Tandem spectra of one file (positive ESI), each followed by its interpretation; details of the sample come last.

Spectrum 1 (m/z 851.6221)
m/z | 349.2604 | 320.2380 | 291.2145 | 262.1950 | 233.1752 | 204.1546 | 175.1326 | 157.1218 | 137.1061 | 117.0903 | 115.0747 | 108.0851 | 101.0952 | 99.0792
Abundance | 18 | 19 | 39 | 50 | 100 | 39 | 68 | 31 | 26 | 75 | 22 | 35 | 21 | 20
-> Small ions: 157.1218 C9H17O2+, 137.1061 C8H13N2+, 117.0903 C6H13O2+, 115.0747 C6H11O2+. No confident formula. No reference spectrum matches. It comes off at 550 s.

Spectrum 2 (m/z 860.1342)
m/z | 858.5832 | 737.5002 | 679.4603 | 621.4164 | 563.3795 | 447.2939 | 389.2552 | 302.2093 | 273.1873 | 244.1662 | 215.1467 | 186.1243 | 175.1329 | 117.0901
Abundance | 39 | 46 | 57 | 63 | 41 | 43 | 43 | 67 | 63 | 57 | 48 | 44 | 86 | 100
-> Small ions: 117.0901 C6H13O2+. No confident formula. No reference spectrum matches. It comes off at 551 s.

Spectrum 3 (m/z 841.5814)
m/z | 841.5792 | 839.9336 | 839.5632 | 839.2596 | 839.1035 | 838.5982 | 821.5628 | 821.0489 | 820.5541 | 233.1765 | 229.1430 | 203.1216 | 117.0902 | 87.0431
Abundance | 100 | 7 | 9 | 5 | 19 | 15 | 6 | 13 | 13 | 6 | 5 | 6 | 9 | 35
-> Small ions: 117.0902 C6H13O2+, 87.0431 C4H7O2+. No confident formula. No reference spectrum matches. It comes off at 554 s.

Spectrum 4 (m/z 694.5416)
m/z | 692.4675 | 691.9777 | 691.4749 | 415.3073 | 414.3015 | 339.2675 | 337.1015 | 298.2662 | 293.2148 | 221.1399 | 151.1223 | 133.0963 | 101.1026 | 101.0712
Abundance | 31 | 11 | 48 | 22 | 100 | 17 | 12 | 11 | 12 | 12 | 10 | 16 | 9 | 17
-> Ion formula probably C44H72NO5+. This scan alone may not settle the call. It comes off at 554 s.

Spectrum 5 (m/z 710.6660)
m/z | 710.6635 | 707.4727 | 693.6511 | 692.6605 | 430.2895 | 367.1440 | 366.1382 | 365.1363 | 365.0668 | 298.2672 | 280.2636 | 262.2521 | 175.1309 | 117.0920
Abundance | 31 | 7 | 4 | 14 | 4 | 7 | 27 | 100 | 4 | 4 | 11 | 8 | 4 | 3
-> Ion formula probably C44H88NO5+. This scan alone may not settle the call. It comes off at 555 s.

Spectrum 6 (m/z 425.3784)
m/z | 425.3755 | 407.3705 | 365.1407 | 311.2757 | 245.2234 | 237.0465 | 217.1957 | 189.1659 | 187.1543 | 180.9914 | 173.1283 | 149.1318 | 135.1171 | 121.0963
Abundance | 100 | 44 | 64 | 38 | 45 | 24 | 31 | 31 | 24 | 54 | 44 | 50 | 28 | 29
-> Ion formula probably C30H49O+. Much of the strong signal is not assigned to this ion. It comes off at 556 s.

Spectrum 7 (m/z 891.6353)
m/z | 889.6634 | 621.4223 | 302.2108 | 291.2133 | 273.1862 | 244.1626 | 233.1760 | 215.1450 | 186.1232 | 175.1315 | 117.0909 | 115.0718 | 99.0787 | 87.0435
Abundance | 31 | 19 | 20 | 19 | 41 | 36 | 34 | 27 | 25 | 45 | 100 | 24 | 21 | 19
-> Small ions: 117.0909 C6H13O2+, 87.0435 C4H7O2+. No confident formula. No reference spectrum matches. It comes off at 557 s.

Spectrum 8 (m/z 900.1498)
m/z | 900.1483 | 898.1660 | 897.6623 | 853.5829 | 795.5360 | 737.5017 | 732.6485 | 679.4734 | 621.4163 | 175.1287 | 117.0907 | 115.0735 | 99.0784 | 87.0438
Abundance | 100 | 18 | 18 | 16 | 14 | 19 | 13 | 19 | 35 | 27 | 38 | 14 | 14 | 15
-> Small ions: 117.0907 C6H13O2+, 87.0438 C4H7O2+. No confident formula. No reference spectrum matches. It comes off at 557 s.

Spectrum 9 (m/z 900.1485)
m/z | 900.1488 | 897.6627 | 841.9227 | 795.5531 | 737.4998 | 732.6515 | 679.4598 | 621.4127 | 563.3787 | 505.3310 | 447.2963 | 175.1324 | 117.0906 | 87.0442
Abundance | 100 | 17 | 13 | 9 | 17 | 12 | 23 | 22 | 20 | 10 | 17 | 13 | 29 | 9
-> Small ions: 117.0906 C6H13O2+, 87.0442 C4H7O2+. No confident formula. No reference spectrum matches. It comes off at 558 s.

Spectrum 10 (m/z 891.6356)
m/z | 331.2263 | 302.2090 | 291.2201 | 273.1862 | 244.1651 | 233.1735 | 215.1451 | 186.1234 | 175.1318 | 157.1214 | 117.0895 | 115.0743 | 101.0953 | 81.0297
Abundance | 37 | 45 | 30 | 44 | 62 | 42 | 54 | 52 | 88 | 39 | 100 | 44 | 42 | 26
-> Small ions: 157.1214 C9H17O2+. No confident formula. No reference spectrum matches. It comes off at 559 s.

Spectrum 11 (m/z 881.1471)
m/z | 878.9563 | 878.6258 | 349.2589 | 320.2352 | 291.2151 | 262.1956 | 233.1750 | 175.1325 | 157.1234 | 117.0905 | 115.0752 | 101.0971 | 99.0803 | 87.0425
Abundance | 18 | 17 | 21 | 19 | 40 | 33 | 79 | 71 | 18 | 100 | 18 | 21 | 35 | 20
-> Small ions: 117.0905 C6H13O2+, 115.0752 C6H11O2+, 99.0803 C6H11O+. No confident formula. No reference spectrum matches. It comes off at 559 s.

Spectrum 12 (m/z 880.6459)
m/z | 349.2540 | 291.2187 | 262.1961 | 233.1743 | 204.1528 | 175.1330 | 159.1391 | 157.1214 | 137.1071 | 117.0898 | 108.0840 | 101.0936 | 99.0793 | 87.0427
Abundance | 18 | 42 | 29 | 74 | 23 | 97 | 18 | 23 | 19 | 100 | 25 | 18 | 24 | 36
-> Small ions: 157.1214 C9H17O2+, 137.1071 C8H13N2+, 87.0427 C4H7O2+. No confident formula. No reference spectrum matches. It comes off at 561 s.

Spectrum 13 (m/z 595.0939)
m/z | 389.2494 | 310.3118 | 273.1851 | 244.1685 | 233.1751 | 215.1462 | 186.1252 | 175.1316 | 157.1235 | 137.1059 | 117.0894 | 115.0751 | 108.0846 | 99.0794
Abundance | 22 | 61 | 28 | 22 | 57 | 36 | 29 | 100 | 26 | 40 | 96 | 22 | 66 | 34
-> Small ions: 137.1059 C8H13N2+, 115.0751 C6H11O2+. No confident formula. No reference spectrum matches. It comes off at 561 s.

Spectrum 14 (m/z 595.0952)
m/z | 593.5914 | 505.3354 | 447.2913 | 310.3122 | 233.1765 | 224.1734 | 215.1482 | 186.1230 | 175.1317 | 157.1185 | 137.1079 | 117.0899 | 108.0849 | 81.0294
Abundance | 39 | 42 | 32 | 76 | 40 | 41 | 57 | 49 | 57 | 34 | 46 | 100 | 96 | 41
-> No confident formula. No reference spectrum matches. It comes off at 565 s.

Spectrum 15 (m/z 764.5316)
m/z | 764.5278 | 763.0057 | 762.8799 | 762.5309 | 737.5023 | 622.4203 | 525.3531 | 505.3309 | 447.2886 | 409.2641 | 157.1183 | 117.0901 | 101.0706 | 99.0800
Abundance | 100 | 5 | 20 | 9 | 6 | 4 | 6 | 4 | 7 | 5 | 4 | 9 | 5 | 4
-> Small ions: 101.0706 C4H9N2O+, 99.0800 C6H11O+. No confident formula. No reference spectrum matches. It comes off at 565 s.

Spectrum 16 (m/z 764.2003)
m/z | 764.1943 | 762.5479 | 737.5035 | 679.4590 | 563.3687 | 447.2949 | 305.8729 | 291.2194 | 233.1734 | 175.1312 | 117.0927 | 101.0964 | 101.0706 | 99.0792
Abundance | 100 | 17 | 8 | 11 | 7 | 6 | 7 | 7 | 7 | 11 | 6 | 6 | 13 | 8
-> Small ions: 101.0706 C4H9N2O+. No confident formula. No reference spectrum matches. It comes off at 566 s.

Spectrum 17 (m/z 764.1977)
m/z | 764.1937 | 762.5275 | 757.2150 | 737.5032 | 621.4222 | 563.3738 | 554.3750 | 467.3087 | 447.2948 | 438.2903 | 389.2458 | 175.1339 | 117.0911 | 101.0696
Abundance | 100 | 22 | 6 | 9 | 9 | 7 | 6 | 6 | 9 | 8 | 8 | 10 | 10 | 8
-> Small ions: 101.0696 C4H9N2O+. No confident formula. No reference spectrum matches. It comes off at 567 s.

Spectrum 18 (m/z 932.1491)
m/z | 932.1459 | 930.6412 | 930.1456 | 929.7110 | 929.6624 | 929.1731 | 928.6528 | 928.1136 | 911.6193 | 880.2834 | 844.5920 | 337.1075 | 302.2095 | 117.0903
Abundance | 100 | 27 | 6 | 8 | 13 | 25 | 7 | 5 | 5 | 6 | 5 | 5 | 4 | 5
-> Small ions: 117.0903 C6H13O2+. No confident formula. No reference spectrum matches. It comes off at 568 s.

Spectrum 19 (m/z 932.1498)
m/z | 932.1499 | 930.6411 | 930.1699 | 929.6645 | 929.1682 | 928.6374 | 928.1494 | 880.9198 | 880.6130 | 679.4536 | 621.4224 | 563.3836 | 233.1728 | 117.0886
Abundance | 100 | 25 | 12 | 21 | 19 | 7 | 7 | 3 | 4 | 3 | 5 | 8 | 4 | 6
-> No confident formula. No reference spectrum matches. It comes off at 569 s.

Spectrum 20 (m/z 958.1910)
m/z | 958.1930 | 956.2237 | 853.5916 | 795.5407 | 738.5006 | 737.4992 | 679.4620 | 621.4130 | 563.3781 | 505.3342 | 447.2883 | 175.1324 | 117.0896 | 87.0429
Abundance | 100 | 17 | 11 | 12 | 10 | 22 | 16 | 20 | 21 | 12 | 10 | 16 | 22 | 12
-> Small ions: 87.0429 C4H7O2+. No confident formula. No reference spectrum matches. It comes off at 584 s.

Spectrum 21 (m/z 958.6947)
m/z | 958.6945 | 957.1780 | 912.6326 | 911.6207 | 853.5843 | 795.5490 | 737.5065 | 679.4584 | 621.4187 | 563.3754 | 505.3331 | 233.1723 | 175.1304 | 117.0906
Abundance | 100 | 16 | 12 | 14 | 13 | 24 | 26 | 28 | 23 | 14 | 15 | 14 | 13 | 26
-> Small ions: 117.0906 C6H13O2+. No confident formula. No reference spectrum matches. It comes off at 585 s.

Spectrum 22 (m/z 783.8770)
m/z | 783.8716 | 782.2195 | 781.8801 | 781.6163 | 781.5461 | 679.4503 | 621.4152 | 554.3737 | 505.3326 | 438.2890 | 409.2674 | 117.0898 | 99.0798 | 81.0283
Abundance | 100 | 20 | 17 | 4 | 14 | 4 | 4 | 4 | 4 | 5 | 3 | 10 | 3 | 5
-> Small ions: 99.0798 C6H11O+. No confident formula. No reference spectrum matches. It comes off at 586 s.

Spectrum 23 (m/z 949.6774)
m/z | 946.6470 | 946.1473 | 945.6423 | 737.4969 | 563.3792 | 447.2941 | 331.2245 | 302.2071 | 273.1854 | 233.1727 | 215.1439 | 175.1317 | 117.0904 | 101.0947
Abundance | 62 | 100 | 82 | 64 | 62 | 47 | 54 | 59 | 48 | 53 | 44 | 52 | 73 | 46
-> Small ions: 117.0904 C6H13O2+. No confident formula. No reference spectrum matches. It comes off at 587 s.

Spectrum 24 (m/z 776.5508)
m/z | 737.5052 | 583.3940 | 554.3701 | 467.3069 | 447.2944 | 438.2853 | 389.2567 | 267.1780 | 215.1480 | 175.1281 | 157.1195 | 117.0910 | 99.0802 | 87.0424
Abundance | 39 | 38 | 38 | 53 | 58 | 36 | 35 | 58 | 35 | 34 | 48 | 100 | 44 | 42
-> Small ions: 117.0910 C6H13O2+, 99.0802 C6H11O+. No confident formula. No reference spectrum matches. It comes off at 591 s.

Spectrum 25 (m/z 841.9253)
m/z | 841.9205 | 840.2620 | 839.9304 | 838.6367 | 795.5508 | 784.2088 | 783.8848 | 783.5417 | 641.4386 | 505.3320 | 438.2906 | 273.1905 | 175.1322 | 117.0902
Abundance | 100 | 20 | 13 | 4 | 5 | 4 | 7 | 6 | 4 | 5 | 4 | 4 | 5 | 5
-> Small ions: 117.0902 C6H13O2+. No confident formula. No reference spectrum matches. It comes off at 591 s.

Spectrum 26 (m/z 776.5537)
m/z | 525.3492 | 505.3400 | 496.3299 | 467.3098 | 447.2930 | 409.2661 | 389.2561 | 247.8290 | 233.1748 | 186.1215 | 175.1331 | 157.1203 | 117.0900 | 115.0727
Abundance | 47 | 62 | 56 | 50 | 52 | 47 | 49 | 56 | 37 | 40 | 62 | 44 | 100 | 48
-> No confident formula. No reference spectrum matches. It comes off at 593 s.

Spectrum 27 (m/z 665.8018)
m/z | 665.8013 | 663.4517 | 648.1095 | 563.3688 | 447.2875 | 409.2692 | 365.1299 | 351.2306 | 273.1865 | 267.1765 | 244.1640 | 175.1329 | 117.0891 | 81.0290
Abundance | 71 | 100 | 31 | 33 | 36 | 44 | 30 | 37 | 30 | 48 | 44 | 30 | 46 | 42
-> Reads as inorganic or metal-containing ion. This scan alone may not settle the call. It comes off at 595 s.

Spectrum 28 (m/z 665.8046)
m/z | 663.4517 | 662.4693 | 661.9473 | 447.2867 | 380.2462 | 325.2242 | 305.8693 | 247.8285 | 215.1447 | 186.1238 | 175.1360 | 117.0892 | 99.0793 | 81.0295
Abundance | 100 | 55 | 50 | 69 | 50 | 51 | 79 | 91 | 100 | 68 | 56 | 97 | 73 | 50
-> Reads as inorganic or metal-containing ion. This scan alone may not settle the call. It comes off at 596 s.

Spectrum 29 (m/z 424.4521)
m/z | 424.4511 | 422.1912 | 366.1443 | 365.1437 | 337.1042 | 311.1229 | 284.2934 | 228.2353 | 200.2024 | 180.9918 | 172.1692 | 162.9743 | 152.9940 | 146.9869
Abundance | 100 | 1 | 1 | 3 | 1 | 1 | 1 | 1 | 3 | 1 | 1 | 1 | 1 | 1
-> Small ions: 172.1692 C10H22NO+. No confident formula. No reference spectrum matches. It comes off at 597 s.

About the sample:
Sample origin: Homo sapiens
Acquired on: maXis
Material: feces
Project: Danone fermentation study
Tags: fecal, fermentation, fermented foods
